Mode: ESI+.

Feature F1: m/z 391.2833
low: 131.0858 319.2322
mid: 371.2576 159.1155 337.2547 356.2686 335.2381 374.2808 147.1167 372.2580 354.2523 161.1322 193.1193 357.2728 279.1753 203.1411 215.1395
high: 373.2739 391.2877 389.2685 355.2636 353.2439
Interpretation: Mass differences fit H2O to 373.2739. Tentative formulas, best first: C24H39O4+ (score 0.94, explains 53%). Under C24H39O4+: peaks explained: 373.2739 C24H37O3+, 355.2636 C24H35O2+, 161.1322 C12H17+, 159.1155 C12H15+, 147.1167 C11H15+, 131.0858 C10H11+. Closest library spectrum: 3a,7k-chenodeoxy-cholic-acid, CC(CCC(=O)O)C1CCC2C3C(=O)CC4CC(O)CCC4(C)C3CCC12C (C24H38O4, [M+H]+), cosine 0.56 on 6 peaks; too weak to name it. Retention time: 5.9 min.

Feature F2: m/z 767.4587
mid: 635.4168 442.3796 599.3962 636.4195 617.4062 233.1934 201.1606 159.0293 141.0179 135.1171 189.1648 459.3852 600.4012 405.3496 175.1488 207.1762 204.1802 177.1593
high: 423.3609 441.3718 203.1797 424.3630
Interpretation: Likely Soyasaponin IV, CC1(C)CC(O)C2(C)CCC3(C)C(=CCC4C5(C)CCC(OC6OC(C(=O)O)C(O)C(O)C6OC6OCC(O)C(O)C6O)C(C)(CO)C5CCC43C)C2C1 or a close isomer (C41H66O13, [M+H]+). Confidence 0.80. Retention time: 6.0 min.
Peaks:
- 135.1171 = C10H15+
- 141.0179 = C6H5O4+
- 159.0293 = C6H7O5+
- 203.1797 = C15H23+
- 405.3496 = C30H45+
- 423.3609 = C30H47O+
- 441.3718 = C30H49O2+
- 442.3796 = C30H50O2+•
- 600.4012 = C36H56O7+•
- 635.4168 = C36H59O9+
- 636.4195 = C36H60O9+•
Possible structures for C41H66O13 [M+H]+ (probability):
- 0.29 Soyasaponin IV, CC1(C)CC(O)C2(C)CCC3(C)C(=CCC4C5(C)CCC(OC6OC(C(=O)O)C(O)C(O)C6OC6OCC(O)C(O)C6O)C(C)(CO)C5CCC43C)C2C1
- 0.05 CC1(C)CC(O)C2(C)CCC3(C)C(=CCC4C5(C)CCC(OC6OC(C(=O)O)C(O)C(O)C6OC6OC(CO)C(O)C6O)C(C)(CO)C5CCC43C)C2C1
- 0.66 none of these

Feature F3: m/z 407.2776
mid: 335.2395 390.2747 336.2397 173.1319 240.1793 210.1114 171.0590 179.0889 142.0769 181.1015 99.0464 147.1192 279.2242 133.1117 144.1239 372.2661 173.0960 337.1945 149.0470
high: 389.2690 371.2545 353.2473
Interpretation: The ion is C24H39O5+. Retention time: 6.0 min.

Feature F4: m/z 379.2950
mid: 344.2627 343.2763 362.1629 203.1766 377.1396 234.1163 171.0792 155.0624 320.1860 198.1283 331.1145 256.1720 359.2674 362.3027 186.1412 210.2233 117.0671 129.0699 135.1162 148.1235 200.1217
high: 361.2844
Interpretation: Tentative composition C22H39N2O3+. Retention time: 6.0 min.

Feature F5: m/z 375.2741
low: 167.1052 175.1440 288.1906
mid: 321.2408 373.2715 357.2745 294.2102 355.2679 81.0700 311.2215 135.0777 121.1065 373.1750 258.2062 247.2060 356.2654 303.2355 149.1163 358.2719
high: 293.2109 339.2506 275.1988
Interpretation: Tentative composition C20H39O6+. Confidence 0.53. Retention time: 6.0 min.
Peaks:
- 81.0700 = C6H9+
- 149.1163 = C7H17O3+
- 247.2060 = C17H27O+
- 275.1988 = C18H27O2+
- 293.2109 = C18H29O3+
- 311.2215 = C18H31O4+
- 321.2408 = C20H33O3+
- 339.2506 = C20H35O4+
Possible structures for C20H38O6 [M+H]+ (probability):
- 0.14 Dimethyl (+/-)-phloionate, COC(=O)CCCCCCCC(O)C(O)CCCCCCCC(=O)OC
- 0.86 none of these

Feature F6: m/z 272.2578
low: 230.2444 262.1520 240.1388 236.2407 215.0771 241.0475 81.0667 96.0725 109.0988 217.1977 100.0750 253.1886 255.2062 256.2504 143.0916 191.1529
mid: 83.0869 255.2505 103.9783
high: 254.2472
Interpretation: C16H34NO2+; most likely C16H33NO2 as [M+H]+. No structure assigned. Confidence 0.77. Retention time: 6.0 min.
Peaks:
- 100.0750 = C5H10NO+
- 254.2472 = C16H32NO+

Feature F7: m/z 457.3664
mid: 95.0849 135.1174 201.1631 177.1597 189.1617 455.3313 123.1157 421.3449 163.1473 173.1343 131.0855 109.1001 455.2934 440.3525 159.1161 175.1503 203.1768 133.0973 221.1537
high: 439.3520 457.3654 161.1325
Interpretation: The ion is C30H49O3+. Retention time: 6.0 min.

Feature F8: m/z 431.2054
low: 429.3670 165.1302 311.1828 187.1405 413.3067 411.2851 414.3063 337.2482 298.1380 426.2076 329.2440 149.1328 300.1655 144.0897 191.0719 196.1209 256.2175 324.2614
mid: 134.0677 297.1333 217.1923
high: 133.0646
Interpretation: Tentative composition C24H31O7+. Confidence 0.81. Retention time: 6.0 min.
Peaks:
- 133.0646 = C9H9O+
- 149.1328 = C11H17+
- 297.1333 = C15H21O6+
- 311.1828 = C17H27O5+

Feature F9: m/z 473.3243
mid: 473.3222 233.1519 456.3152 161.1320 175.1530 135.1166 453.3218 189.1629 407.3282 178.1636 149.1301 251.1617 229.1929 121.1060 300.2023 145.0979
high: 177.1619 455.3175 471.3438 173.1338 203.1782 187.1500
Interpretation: Tentative composition C29H45O5+. This scan alone may not settle the call. Much of the strong signal is not assigned to this ion. Retention time: 6.1 min.

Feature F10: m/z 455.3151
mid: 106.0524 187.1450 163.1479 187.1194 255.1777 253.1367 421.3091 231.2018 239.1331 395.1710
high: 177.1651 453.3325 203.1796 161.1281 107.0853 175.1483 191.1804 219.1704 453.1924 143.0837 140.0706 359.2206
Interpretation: Tentative composition C29H43O4+. Much of the strong signal is not assigned to this ion. Retention time: 6.1 min.

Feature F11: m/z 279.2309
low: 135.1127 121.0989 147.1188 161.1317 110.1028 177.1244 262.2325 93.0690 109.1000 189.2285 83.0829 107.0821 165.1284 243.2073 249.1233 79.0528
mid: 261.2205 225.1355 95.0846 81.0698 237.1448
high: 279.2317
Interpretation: The ion is C18H31O2+. Retention time: 6.1 min.

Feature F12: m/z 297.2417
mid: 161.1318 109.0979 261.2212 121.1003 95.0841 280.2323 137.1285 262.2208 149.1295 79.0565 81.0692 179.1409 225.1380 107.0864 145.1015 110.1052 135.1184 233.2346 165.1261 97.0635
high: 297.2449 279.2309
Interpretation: Mass differences fit H2O to 279.2309, 2 H2O to 261.2212. Tentative formulas, best first: C18H33O3+ (score 0.91, explains 41%). Under C18H33O3+: fragment formulas: 279.2309 C18H31O2+, 261.2212 C18H29O+, 165.1261 C11H17O+, 161.1318 C12H17+, 145.1015 C11H13+, 121.1003 C9H13+, 81.0692 C6H9+. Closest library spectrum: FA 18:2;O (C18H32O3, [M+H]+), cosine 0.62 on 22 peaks; too weak to name it. Retention time: 6.1 min.

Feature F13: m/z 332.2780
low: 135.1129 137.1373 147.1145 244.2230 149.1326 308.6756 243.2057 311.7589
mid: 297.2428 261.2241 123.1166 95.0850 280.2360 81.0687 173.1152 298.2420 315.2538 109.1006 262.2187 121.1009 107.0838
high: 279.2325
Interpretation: Tentative composition C18H38NO4+. Confidence 0.73. Retention time: 6.1 min.
Peaks:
- 81.0687 = C6H9+
- 95.0850 = C7H11+
- 109.1006 = C8H13+
- 121.1009 = C9H13+
- 123.1166 = C9H15+
- 149.1326 = C11H17+
- 279.2325 = C18H31O2+
- 297.2428 = C18H33O3+
- 315.2538 = C18H35O4+

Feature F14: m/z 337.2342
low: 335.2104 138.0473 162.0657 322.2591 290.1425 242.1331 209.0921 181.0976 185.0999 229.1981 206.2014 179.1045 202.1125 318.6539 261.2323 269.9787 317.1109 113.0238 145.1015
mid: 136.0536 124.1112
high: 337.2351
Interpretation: The ion is C18H34NaO4+. Another ion of the same compound would help confirm this. Retention time: 6.1 min.

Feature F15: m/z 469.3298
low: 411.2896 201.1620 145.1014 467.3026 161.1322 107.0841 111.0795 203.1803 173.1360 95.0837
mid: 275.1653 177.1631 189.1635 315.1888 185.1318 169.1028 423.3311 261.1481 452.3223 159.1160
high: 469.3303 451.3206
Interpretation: The ion is C30H45O4+. Retention time: 6.1 min.

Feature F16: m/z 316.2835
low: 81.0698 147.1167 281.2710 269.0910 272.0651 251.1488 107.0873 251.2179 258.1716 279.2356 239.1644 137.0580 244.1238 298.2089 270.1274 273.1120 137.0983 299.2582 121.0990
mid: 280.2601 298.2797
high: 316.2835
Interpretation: Tentative composition C18H38NO3+. Retention time: 6.1 min.

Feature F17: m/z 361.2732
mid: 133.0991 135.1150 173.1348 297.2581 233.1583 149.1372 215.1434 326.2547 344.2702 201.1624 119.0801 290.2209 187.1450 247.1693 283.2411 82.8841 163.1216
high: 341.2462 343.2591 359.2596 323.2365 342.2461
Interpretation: The ion is C23H37O3+. Retention time: 6.2 min.

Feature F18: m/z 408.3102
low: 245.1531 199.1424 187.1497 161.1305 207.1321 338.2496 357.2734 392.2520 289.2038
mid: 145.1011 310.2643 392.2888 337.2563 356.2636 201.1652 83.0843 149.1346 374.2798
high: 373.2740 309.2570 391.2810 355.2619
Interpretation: Tentative composition C24H42NO4+. Another ion of the same compound would help confirm this. Confidence 0.66. Retention time: 6.2 min.
Peaks:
- 145.1011 = C11H13+
- 309.2570 = C23H33+
- 310.2643 = C23H34+•
- 355.2619 = C24H35O2+
- 373.2740 = C24H37O3+

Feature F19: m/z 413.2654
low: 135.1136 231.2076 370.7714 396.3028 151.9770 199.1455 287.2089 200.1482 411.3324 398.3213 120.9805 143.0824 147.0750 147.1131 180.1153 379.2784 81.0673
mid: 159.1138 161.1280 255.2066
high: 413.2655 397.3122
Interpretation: Tentative composition C24H38NaO4+. Retention time: 6.3 min.

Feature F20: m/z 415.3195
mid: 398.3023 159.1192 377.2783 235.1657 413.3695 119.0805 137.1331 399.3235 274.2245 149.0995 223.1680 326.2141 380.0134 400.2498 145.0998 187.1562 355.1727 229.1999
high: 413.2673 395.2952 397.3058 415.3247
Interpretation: By mass alone: 137.1331 C10H17+, 119.0805 C4H11N2O2+. No confident formula. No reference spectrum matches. Retention time: 6.3 min.

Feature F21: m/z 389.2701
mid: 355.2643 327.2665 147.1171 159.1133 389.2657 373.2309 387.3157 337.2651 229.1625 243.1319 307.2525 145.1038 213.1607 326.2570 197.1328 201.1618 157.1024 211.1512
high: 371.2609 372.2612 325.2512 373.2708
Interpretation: The ion is C24H37O4+. This scan alone may not settle the call. Retention time: 6.3 min.

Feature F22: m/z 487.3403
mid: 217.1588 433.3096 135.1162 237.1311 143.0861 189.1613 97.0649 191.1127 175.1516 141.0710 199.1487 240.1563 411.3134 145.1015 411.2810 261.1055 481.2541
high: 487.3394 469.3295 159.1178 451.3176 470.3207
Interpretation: The ion is C30H47O5+. Retention time: 6.3 min.

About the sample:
Organism or sample type: Mus musculus
Acquired on: maXis
Health: autism spectrum disorder model
Dataset: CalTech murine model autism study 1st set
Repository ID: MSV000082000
